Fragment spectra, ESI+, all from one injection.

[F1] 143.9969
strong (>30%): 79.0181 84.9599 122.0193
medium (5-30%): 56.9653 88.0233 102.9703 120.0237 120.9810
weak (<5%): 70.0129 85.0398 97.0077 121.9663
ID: Likely inorganic or metal-containing ion. This scan alone may not settle the call. Retention 120 s.

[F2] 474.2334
strong (>30%): 123.1169 [C9H15+] 216.1234 [C10H18NO4+] 260.1128 [C11H18NO6+] 474.2336 [precursor]
medium (5-30%): 81.0701 [C6H9+] 84.0809 [C5H10N+] 99.0443 [C5H7O2+] 102.0914 [C5H12NO+] 115.0392 [C5H7O3+] 159.0656 [C7H11O4+] 203.0552 [C8H11O6+] 220.0826 [C8H14NO6+] 261.1163
weak (<5%): 87.0441 89.0598 133.0860 286.1274
ID: Ion formula probably C22H36NO10+. Retention 122 s.

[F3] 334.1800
strong (>30%): 120.0575 [C5H11ClN+]
medium (5-30%): 123.1169 [C9H15+] 334.1778 [precursor]
weak (<5%): 81.0701 [C6H9+] 115.0391 146.0733
ID: Likely formula C16H28ClNO4 ([M+H]+, ion C16H29ClNO4+). Retention 122 s.
Chance of each structure for C16H28ClNO4 [M+H]+: CC1(C)CC(OC(=O)CCCC(=O)O)CC(C)(C)N1CCCl (in silico): 0.14 | something else: 0.86

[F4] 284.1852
strong (>30%): 58.0656 81.0702 [C6H9+] 89.0598 123.1167 [C9H15+] 133.0857 197.0122 239.1487 284.1860 [precursor]
medium (5-30%): 73.0287 [C3H5O2+] 95.0859 [C7H11+] 99.0432 [C5H7O2+] 145.0496 [C6H9O4+] 162.0761 [C6H12NO4+] 177.1128 202.1076 [C9H16NO4+ (loss of C6H10)]
ID: Ion formula probably C15H26NO4+. Retention 127 s.

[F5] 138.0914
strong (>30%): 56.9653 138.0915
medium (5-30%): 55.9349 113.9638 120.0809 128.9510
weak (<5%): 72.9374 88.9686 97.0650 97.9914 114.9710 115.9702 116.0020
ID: Ion formula probably C8H12NO+. This scan alone may not settle the call. Retention 119 s.

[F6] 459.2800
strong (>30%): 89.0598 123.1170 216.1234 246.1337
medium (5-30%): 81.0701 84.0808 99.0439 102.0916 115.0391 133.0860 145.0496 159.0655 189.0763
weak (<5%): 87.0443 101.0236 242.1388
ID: Fragments with one fitting formula: 159.0655 C7H11O4+, 133.0860 C6H13O3+, 123.1170 C9H15+, 115.0391 C5H7O3+, 102.0916 C5H12NO+, 99.0439 C5H7O2+, 89.0598 C4H9O2+, 84.0808 C5H10N+, 81.0701 C6H9+. Often a marker: 133.0860 (polyethylene glycol unit), 89.0598 (polyethylene glycol unit); isomers are possible. No confident formula. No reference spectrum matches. Retention 119 s.

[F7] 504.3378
strong (>30%): 89.0598 [C4H9O2+] 133.0860 [C6H13O3+]
medium (5-30%): 87.0443 [C4H7O2+] 103.0389 [C4H7O3+] 131.0702 [C6H11O3+] 177.1124 [C8H17O4+] 221.1385 [C10H21O5+] 459.2817 [C20H43O11+ (loss of C2H7N)] 504.3396 [precursor]
weak (<5%): 283.1755
ID: [M+NH4]+ of C22H46O11; best candidate, uncertain: CCOCCOCCOCCOCCOCCOCCOCCOCCOCCOCCO. Class: Organooxygen compounds. Retention 118 s.
Chance of each structure for C22H46O11 [M+NH4]+: CCOCCOCCOCCOCCOCCOCCOCCOCCOCCOCCO: 0.64 | OCCOCCOCCOCCOCCCCOCCOCCOCCOCCOCCO: 0.03 | something else: 0.33

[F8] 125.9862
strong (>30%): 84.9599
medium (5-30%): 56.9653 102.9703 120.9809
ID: Reads as calcium adduct ion (CaC3H4NO2+). Retention 125 s.

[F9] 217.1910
strong (>30%): 60.0448 [C2H6NO+] 109.1011 [C8H13+] 111.0443 [C6H7O2+] 155.0707 172.1339 [C9H18NO2+ (loss of C2H7N)] 173.0813 173.1173
medium (5-30%): 55.0548 [C4H7+] 80.9481 83.0493 [C5H7O+] 83.0859 [C6H11+] 95.0856 [C7H11+] 97.1016 [C7H13+] 107.0491 [C7H7O+] 123.0802 125.0962 [C8H13O+ (loss of C3H12N2O)] 129.0549 150.1938 155.1066 176.9728 194.9445 194.9823 199.1129
ID: Composition C11H25N2O2+; not identified further. This scan alone may not settle the call. Retention 118 s.

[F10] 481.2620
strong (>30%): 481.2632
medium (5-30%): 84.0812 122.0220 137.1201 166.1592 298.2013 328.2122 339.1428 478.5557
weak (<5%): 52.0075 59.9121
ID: Fragments with one fitting formula: 166.1592 C11H20N+, 84.0812 C5H10N+. Often a marker: 84.0812 (lysine or pipecolate immonium); isomers are possible. No confident formula. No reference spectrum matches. Retention 119 s.

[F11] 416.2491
strong (>30%): 73.0287 [C3H5O2+] 89.0598 [C4H9O2+] 133.0861 [C6H13O3+]
medium (5-30%): 87.0441 [C4H7O2+] 117.0546 [C5H9O3+] 177.1124 [C8H17O4+] 371.2288 [C16H35O9+ (loss of CH3NO)]
weak (<5%): 59.0497 [C3H7O+] 86.0967 205.1083
ID: Likely formula C17H34O10 ([M+NH4]+, ion C17H38NO10+). Class: Carboxylic acids and derivatives. Retention 122 s.
Chance of each structure for C17H34O10 [M+NH4]+: O=COCCOCCOCCOCCOCCOCCOCCOCCO (in silico): 0.21 | something else: 0.79

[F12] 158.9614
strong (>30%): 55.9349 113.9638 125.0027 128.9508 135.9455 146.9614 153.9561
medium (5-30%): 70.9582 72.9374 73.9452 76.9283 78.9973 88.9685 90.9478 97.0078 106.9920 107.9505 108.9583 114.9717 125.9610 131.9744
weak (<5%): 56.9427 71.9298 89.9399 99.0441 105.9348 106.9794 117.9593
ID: Likely inorganic or metal-containing ion. Retention 124 s.

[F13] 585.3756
strong (>30%): 102.0915 [C5H12NO+] 202.1077 [C9H16NO4+] 585.3748 [precursor]
medium (5-30%): 81.0700 [C6H9+] 84.0808 [C5H10N+] 123.1169 [C9H15+] 145.0495 [C6H9O4+] 184.1708 284.1861 [C15H26NO4+] 385.2720
weak (<5%): 128.1073
ID: Ion formula probably C30H53N2O9+. Retention 119 s.
Chance of each structure for C30H52N2O9 [M+H]+: CC1(C)CC(OC(=O)CCC(=O)OC2CC(C)(C)N(CCOC(=O)CCC(=O)O)C(C)(C)C2)CC(C)(C)N1CCO (in silico): 0.10 | something else: 0.90

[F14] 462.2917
strong (>30%): 87.0441 [C4H7O2+] 89.0599 [C4H9O2+] 133.0860 [C6H13O3+]
medium (5-30%): 131.0702 [C6H11O3+] 175.0966 [C8H15O4+] 207.1234 [C9H19O5+] 216.1239 [C10H18NO4+] 217.1272 239.1486 [C10H23O6+] 327.1963
weak (<5%): 57.0502
ID: Ion formula probably C19H44NO11+. Another ion of the same compound would help confirm this. Retention 116 s.

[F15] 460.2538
strong (>30%): 123.1170 [C9H15+] 216.1234 [C10H18NO4+] 246.1337 [C11H20NO5+] 460.2545 [precursor]
medium (5-30%): 81.0700 [C6H9+] 84.0810 [C5H10N+] 89.0599 [C4H9O2+] 99.0441 [C5H7O2+] 101.0233 [C4H5O3+] 102.0914 [C5H12NO+] 115.0391 [C5H7O3+] 133.0861 [C6H13O3+] 145.0497 [C6H9O4+] 159.0652 [C7H11O4+] 189.0759 [C8H13O5+]
weak (<5%): 206.1028 [C8H16NO5+] 217.1268 247.1361 272.1490 [C13H22NO5+]
ID: Likely formula C22H37NO9 ([M+H]+, ion C22H38NO9+). Retention 119 s.
Chance of each structure for C22H37NO9 [M+H]+: COC(=O)CCC(=O)OC1CC(C)(C)N(CCOC(=O)CCC(=O)OCCO)C(C)(C)C1 (in silico): 0.20 | something else: 0.80

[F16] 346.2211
strong (>30%): 123.1169 [C9H15+] 346.2245 [precursor]
medium (5-30%): 62.0606 [C2H8NO+] 74.0967 [C4H12N+] 80.9482 81.0701 [C6H9+] 86.0966 [C5H12N+] 95.0859 [C7H11+] 114.0915 [C6H12NO+] 145.0499 [C6H9O4+]
weak (<5%): 54.0494 57.0705 [C4H9+] 74.0604 89.0601 [C4H9O2+] 101.0597 [C5H9O2+] 102.0914
ID: Likely formula C17H31NO6 ([M+H]+, ion C17H32NO6+). Retention 121 s.
Chance of each structure for C17H31NO6 [M+H]+: CC1(C)CC(OC(=O)CCC(=O)OCCO)CC(C)(C)N1CCO (in silico): 0.14 | something else: 0.86

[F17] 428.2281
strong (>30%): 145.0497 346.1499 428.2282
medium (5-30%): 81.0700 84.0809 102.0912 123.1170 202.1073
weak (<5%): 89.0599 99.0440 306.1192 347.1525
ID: Tentative formulas, best first: C21H34NO8+ (score 0.87, explains 87%). Assuming C21H34NO8+: fragments: 346.1499 C15H24NO8+, 202.1073 C9H16NO4+, 145.0497 C6H9O4+, 123.1170 C9H15+, 99.0440 C5H7O2+, 81.0700 C6H9+. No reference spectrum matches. Retention 127 s.

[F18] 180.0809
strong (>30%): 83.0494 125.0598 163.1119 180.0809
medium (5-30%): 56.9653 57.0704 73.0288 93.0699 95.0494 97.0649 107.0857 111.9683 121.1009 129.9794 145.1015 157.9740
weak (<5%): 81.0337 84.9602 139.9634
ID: Fragments with one fitting formula: 73.0288 C3H5O2+, 57.0704 C4H9+. No confident formula. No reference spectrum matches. Retention 116 s.

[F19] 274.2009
strong (>30%): 72.0811 [C4H10N+] 74.0603 [C3H8NO+] 100.0756 [C5H10NO+] 123.1169 [C9H15+] 232.9281 250.9390
medium (5-30%): 56.0499 [C3H6N+] 58.0657 [C3H8N+] 81.0702 [C6H9+] 84.9600 89.0598 95.0858 [C7H11+] 97.0649 [C6H9O+] 111.0807 [C7H11O+] 115.0753 [C6H11O2+] 122.9676 123.0813 [C8H11O+] 156.1391 [C9H18NO+] 158.9280 176.9391 186.9225 204.9332 210.9509 211.1336 [C12H19O3+ (loss of C2H9NO)] 214.9178 228.9626
weak (<5%): 52.9917 57.0705 [C4H9+]
ID: Likely formula C14H27NO4 ([M+H]+, ion C14H28NO4+). Retention 125 s.

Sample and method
Source given for the study: environmental samples
MS platform: Q Exactive
Preparation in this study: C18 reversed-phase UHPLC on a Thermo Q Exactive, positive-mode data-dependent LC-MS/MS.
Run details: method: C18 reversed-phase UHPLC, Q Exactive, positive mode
Study: EMP 500 Metabolomics
Keywords: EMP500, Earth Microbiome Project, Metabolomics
